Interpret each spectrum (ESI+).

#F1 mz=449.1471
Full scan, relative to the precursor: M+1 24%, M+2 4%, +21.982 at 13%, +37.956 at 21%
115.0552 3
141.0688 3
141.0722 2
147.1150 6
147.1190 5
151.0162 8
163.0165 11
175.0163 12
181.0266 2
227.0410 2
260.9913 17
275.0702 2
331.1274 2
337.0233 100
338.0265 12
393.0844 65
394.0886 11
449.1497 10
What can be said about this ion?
No confident formula. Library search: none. Retention 1.9 min. CE 15.

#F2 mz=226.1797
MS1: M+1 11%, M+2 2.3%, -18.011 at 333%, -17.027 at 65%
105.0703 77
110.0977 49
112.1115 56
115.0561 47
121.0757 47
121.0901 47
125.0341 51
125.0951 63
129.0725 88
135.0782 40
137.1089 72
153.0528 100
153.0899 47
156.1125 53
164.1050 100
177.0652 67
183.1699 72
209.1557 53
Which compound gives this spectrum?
Ion formula probably C13H24NO2+. Some main peaks are unassigned, so the spectrum may be mixed. Retention 4.8 min. CE 15.

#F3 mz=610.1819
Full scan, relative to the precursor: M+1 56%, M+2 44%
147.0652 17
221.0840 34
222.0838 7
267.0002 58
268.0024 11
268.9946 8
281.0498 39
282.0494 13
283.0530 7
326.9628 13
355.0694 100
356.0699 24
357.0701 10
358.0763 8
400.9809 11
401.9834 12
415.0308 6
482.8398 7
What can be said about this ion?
By mass alone: 147.0652 C6H11O4+. No confident formula. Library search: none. Retention 2.4 min. CE 15.

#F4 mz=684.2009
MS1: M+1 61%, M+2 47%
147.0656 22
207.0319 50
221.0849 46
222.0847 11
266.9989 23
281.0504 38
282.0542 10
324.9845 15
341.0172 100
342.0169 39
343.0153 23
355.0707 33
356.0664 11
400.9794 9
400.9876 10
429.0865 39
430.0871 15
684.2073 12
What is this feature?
By mass alone: 147.0656 C6H11O4+. No confident formula. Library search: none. Retention 2.7 min. CE 15.

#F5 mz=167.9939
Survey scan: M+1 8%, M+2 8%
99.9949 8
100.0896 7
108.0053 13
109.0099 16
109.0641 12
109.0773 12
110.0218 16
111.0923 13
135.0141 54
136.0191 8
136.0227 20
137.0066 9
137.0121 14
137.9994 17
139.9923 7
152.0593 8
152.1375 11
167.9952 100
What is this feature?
Composition C7H6NS2+; not identified further. This scan alone may not settle the call. Retention 1.5 min. CE 15.

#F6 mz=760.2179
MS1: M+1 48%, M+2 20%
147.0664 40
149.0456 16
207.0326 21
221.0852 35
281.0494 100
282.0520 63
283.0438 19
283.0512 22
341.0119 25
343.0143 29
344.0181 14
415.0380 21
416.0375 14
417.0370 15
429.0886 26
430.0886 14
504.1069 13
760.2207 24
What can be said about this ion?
Likely siloxane background ion. Confidence 0.95. Retention 2.6 min. CE 15.

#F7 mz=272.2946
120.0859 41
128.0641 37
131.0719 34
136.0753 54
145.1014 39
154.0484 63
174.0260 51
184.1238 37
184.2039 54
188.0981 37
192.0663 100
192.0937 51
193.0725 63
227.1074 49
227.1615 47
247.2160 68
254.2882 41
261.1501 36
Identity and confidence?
No confident formula. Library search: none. The spectrum may be mixed. Retention 1.7 min. CE 15.

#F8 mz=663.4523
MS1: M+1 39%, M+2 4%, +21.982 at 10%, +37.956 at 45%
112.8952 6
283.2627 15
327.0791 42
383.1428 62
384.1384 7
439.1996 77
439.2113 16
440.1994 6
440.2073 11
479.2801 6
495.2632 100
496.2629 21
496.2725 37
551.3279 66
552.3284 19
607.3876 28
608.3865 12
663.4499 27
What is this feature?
Composition C42H64O4P+; not identified further. Retention 1.8 min. CE 15.

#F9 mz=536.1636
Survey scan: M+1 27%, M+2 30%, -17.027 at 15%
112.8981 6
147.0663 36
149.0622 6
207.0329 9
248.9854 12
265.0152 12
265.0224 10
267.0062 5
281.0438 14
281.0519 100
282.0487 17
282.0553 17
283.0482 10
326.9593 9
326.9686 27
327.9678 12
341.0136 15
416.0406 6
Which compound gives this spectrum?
Likely siloxane background ion. Confidence 0.95. Retention 3.1 min. CE 15.

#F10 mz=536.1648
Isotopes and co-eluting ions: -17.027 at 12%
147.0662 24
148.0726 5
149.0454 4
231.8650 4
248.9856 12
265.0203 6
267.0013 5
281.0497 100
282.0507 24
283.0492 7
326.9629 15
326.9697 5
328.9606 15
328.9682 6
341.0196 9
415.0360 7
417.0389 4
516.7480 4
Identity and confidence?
Likely siloxane background ion. Confidence 0.95. Retention 4.0 min. CE 15.

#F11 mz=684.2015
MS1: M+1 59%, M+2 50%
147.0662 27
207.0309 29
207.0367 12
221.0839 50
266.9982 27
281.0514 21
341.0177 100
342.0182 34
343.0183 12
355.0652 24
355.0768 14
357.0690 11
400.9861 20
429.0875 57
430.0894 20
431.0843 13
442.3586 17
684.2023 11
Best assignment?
Likely siloxane background ion. Confidence 0.95. Retention 4.8 min. CE 15.

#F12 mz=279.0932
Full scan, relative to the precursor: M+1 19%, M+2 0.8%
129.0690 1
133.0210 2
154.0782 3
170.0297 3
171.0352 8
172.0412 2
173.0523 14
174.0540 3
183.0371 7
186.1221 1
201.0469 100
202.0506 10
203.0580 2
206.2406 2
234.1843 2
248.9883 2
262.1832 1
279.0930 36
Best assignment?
[M+H]+ of C18H15OP; best candidate, uncertain: Triphenylphosphine oxide, O=P(c1ccccc1)(c1ccccc1)c1ccccc1. Class: Benzene and substituted derivatives. This scan alone may not settle the call. Confidence 0.70. Retention 3.1 min. CE 15.
Chance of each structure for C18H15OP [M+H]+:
Triphenylphosphine oxide, O=P(c1ccccc1)(c1ccccc1)c1ccccc1 70%
none of these 30%
Fragment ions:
m/z 279.0930 C18H16OP+ (precursor)
m/z 201.0469 C12H10OP+ (loss of C6H6)

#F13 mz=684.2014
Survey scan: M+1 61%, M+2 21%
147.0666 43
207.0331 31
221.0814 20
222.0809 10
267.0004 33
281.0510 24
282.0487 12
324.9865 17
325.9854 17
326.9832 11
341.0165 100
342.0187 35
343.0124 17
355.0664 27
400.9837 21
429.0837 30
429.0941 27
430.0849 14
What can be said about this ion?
By mass alone: 147.0666 C7H7N4+. No confident formula. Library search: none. Retention 5.9 min. CE 15.

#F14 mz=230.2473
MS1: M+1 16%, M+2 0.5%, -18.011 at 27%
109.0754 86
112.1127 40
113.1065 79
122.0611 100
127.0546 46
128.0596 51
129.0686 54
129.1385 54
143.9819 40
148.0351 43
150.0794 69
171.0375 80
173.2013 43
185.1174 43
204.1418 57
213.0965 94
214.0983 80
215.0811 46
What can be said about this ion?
Ion formula probably C14H32NO+. Some main peaks are unassigned, so the spectrum may be mixed. Retention 5.1 min. CE 15.

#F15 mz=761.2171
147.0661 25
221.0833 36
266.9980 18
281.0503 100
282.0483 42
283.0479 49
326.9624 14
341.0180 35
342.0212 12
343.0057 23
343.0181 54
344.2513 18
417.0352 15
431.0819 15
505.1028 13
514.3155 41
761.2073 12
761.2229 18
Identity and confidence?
Likely siloxane background ion. This scan alone may not settle the call. Confidence 0.93. The spectrum may be mixed. Retention 3.8 min. CE 15.

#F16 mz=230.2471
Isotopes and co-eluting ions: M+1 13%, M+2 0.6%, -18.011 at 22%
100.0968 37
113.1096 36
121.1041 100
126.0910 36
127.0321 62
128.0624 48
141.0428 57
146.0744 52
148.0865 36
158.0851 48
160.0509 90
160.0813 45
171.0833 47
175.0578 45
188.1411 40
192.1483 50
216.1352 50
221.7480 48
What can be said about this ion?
Ion formula probably C14H32NO+. This scan alone may not settle the call. Some main peaks are unassigned, so the spectrum may be mixed. Retention 5.5 min. CE 15.

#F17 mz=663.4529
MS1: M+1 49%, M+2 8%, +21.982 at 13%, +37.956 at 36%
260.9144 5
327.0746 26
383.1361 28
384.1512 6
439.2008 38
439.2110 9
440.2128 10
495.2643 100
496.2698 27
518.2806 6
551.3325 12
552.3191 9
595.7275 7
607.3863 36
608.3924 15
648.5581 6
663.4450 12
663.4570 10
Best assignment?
Ion formula probably C42H64O4P+. This scan alone may not settle the call. Retention 4.4 min. CE 15.

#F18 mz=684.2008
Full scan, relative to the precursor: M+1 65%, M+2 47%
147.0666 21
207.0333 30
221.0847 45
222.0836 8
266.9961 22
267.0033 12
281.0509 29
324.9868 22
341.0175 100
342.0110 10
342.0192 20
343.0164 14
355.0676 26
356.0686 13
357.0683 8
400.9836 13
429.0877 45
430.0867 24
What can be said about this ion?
By mass alone: 147.0666 C7H7N4+. No confident formula. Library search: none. Retention 3.7 min. CE 15.

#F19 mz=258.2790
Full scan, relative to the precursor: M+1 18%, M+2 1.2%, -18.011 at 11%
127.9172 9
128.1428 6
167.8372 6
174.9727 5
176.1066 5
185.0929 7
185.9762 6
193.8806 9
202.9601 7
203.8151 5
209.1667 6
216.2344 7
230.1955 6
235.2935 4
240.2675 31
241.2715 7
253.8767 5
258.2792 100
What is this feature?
Ion formula probably C16H36NO+. Retention 1.8 min. CE 15.

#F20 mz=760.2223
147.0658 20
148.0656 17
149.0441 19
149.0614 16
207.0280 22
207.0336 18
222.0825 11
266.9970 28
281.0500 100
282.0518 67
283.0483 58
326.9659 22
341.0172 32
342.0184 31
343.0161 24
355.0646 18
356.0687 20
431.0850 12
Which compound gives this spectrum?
Likely siloxane background ion. Confidence 0.95. The spectrum may be mixed. Retention 6.0 min. CE 15.

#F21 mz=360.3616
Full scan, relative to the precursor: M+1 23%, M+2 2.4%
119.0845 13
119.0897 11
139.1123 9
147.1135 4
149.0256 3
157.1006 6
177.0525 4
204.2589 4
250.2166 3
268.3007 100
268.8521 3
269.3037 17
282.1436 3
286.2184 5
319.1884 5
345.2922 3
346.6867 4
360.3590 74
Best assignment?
[M]+ of C25H46N; a weak lead is Cetalkonium, CCCCCCCCCCCCCCCC[N+](C)(C)Cc1ccccc1 or something close to it. Class: Benzene and substituted derivatives. Confidence 0.57. Retention 2.4 min. CE 15.
Chance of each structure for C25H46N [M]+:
Cetalkonium, CCCCCCCCCCCCCCCC[N+](C)(C)Cc1ccccc1 57%
none of these 43%
Fragment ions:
m/z 360.3590 C25H46N+ (precursor)
m/z 268.3007 C18H38N+ (loss of C7H8)

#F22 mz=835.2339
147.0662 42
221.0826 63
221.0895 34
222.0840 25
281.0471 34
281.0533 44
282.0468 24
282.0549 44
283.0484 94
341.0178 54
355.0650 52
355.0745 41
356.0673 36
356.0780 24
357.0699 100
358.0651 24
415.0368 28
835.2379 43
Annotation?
Likely siloxane background ion. Confidence 0.95. The spectrum may be mixed. Retention 2.5 min. CE 15.

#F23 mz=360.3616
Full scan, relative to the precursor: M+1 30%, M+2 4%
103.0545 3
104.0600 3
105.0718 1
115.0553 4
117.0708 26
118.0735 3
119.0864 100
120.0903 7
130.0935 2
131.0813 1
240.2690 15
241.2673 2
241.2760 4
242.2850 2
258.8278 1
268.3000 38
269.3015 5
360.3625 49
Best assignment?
Composition C25H46N+; not identified further. This scan alone may not settle the call. Confidence 0.95. Retention 1.6 min. CE 15.
Fragment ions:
m/z 360.3625 C25H46N+ (precursor)
m/z 268.3000 C18H38N+ (loss of C7H8)
m/z 240.2690 C16H34N+
m/z 119.0864 C9H11+
m/z 117.0708 C9H9+

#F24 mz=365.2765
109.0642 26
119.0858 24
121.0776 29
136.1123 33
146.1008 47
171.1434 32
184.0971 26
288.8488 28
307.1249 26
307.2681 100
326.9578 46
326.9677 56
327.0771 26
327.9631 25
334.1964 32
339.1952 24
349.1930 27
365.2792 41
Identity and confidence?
By mass alone: 136.1123 C9H14N+, 119.0858 C9H11+. No confident formula. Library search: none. The spectrum may be mixed. Retention 2.8 min. CE 15.

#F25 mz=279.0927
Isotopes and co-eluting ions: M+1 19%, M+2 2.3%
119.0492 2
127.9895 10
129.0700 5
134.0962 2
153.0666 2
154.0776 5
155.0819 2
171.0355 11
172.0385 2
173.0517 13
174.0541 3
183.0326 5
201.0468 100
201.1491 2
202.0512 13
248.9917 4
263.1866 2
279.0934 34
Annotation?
[M+H]+ of C18H15OP; best candidate, uncertain: Triphenylphosphine oxide, O=P(c1ccccc1)(c1ccccc1)c1ccccc1. Class: Benzene and substituted derivatives. Confidence 0.69. Retention 1.6 min. CE 15.
Chance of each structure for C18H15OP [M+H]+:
Triphenylphosphine oxide, O=P(c1ccccc1)(c1ccccc1)c1ccccc1 69%
none of these 31%
Fragment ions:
m/z 279.0934 C18H16OP+ (precursor)
m/z 201.0468 C12H10OP+ (loss of C6H6)

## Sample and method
Acquired on: Waters SYNAPT G2-S
